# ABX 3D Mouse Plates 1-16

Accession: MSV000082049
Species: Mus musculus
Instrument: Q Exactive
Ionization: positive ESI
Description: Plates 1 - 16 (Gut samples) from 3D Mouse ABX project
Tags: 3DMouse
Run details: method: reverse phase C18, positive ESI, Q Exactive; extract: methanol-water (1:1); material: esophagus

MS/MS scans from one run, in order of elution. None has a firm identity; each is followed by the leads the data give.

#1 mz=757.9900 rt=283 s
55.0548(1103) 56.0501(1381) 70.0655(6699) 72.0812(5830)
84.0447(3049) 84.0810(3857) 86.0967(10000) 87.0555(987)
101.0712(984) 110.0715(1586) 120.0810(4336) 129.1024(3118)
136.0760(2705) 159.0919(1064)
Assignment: By mass alone: 159.0919 C10H11N2+, 136.0760 C8H10NO+, 129.1024 C6H13N2O+, 120.0810 C8H10N+, 110.0715 C5H8N3+, 101.0712 C4H9N2O+, 87.0555 C3H7N2O+, 86.0967 C5H12N+, 84.0810 C5H10N+, 84.0447 C4H6NO+, 72.0812 C4H10N+, 70.0655 C4H8N+, 56.0501 C3H6N+, 55.0548 C4H7+. Often a marker: 136.0760 (tyrosine immonium), 120.0810 (phenylalanine immonium), 110.0715 (histidine immonium); isomers are possible. No confident formula. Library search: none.

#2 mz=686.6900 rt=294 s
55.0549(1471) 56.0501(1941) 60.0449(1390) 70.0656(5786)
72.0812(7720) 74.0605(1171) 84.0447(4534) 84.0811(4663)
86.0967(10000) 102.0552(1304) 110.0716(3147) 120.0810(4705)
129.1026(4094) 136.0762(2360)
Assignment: By mass alone: 136.0762 C8H10NO+, 129.1026 C6H13N2O+, 120.0810 C8H10N+, 110.0716 C5H8N3+, 102.0552 C4H8NO2+, 86.0967 C5H12N+, 84.0811 C5H10N+, 84.0447 C4H6NO+, 74.0605 C3H8NO+, 72.0812 C4H10N+, 70.0656 C4H8N+, 60.0449 C2H6NO+, 56.0501 C3H6N+, 55.0549 C4H7+. Often a marker: 136.0762 (tyrosine immonium), 120.0810 (phenylalanine immonium), 110.0716 (histidine immonium); isomers are possible. No confident formula. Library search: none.

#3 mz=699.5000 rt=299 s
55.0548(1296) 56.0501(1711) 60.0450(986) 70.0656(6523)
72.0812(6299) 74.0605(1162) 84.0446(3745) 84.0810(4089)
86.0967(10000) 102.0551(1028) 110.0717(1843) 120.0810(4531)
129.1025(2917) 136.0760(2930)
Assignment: By mass alone: 136.0760 C8H10NO+, 129.1025 C6H13N2O+, 120.0810 C8H10N+, 110.0717 C5H8N3+, 102.0551 C4H8NO2+, 86.0967 C5H12N+, 84.0810 C5H10N+, 84.0446 C4H6NO+, 74.0605 C3H8NO+, 72.0812 C4H10N+, 70.0656 C4H8N+, 60.0450 C2H6NO+, 56.0501 C3H6N+, 55.0548 C4H7+. Often a marker: 136.0760 (tyrosine immonium), 120.0810 (phenylalanine immonium), 110.0717 (histidine immonium); isomers are possible. No confident formula. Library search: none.

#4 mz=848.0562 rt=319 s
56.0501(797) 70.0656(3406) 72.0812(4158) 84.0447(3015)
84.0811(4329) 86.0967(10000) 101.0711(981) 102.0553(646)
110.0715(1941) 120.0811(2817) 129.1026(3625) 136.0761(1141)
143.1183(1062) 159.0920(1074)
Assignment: By mass alone: 159.0920 C10H11N2+, 143.1183 C7H15N2O+, 136.0761 C8H10NO+, 129.1026 C6H13N2O+, 120.0811 C8H10N+, 110.0715 C5H8N3+, 102.0553 C4H8NO2+, 101.0711 C4H9N2O+, 86.0967 C5H12N+, 84.0811 C5H10N+, 84.0447 C4H6NO+, 72.0812 C4H10N+, 70.0656 C4H8N+, 56.0501 C3H6N+. Often a marker: 120.0811 (phenylalanine immonium), 110.0715 (histidine immonium), 86.0967 (leucine or isoleucine immonium); isomers are possible. No confident formula. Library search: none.

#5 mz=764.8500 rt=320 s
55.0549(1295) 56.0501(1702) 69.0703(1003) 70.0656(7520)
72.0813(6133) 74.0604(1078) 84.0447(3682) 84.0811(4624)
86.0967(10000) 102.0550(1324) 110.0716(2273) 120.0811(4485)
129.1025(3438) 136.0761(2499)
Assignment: By mass alone: 136.0761 C8H10NO+, 129.1025 C6H13N2O+, 120.0811 C8H10N+, 110.0716 C5H8N3+, 102.0550 C4H8NO2+, 86.0967 C5H12N+, 84.0811 C5H10N+, 84.0447 C4H6NO+, 74.0604 C3H8NO+, 72.0813 C4H10N+, 70.0656 C4H8N+, 69.0703 C5H9+, 56.0501 C3H6N+, 55.0549 C4H7+. Often a marker: 136.0761 (tyrosine immonium), 120.0811 (phenylalanine immonium), 110.0716 (histidine immonium); isomers are possible. No confident formula. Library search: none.

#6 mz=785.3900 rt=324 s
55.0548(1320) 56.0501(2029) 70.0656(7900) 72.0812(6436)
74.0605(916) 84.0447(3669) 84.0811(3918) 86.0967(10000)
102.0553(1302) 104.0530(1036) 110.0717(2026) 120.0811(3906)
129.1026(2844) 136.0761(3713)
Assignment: By mass alone: 136.0761 C8H10NO+, 129.1026 C6H13N2O+, 120.0811 C8H10N+, 110.0717 C5H8N3+, 102.0553 C4H8NO2+, 86.0967 C5H12N+, 84.0811 C5H10N+, 84.0447 C4H6NO+, 74.0605 C3H8NO+, 72.0812 C4H10N+, 70.0656 C4H8N+, 56.0501 C3H6N+, 55.0548 C4H7+. Often a marker: 136.0761 (tyrosine immonium), 120.0811 (phenylalanine immonium), 110.0717 (histidine immonium); isomers are possible. No confident formula. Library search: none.

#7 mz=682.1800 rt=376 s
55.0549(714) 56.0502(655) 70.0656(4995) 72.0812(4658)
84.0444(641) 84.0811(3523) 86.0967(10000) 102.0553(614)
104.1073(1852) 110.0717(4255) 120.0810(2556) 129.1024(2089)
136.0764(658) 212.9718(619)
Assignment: By mass alone: 136.0764 C8H10NO+, 129.1024 C6H13N2O+, 120.0810 C8H10N+, 110.0717 C5H8N3+, 104.1073 C5H14NO+, 102.0553 C4H8NO2+, 86.0967 C5H12N+, 84.0811 C5H10N+, 84.0444 C4H6NO+, 72.0812 C4H10N+, 70.0656 C4H8N+, 56.0502 C3H6N+, 55.0549 C4H7+. Often a marker: 120.0810 (phenylalanine immonium), 110.0717 (histidine immonium), 104.1073 (choline); isomers are possible. Tentative formulas, best first: C21H36N3O22+ (82% of fragment height). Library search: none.

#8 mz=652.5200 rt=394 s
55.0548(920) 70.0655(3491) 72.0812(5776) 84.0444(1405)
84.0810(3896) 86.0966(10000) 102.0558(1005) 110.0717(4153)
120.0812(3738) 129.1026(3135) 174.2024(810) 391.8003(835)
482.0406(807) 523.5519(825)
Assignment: By mass alone: 129.1026 C6H13N2O+, 120.0812 C8H10N+, 110.0717 C5H8N3+, 102.0558 C4H8NO2+, 86.0966 C5H12N+, 84.0810 C5H10N+, 84.0444 C4H6NO+, 72.0812 C4H10N+, 70.0655 C4H8N+, 55.0548 C4H7+. Often a marker: 120.0812 (phenylalanine immonium), 110.0717 (histidine immonium), 86.0966 (leucine or isoleucine immonium); isomers are possible. No confident formula. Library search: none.
